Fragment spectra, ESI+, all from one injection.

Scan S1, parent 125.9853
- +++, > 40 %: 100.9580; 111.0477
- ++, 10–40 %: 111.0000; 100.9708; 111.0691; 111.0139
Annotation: Reads as inorganic or metal-containing ion. This scan alone may not settle the call. Elutes at 8.9 min.

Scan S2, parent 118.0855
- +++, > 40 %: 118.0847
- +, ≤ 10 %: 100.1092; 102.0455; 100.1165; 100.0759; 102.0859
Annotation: Best ion formula, uncertain: C5H12NO2+. This scan alone may not settle the call. Elutes at 16.1 min.

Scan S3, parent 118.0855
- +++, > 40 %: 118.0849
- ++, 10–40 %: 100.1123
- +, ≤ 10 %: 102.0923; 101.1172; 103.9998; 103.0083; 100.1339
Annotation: Best ion formula, uncertain: C5H12NO2+. Elutes at 2.7 min.

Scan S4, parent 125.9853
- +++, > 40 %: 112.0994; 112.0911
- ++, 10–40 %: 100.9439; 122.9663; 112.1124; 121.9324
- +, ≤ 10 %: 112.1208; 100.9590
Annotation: Reads as inorganic or metal-containing ion. This scan alone may not settle the call. Elutes at 7.5 min.

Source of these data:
Organism listed for the study: Environmental
MS platform: Agilent 6545 LC/Q-TOF
Material: ex vivo human gut microbiome community
Study: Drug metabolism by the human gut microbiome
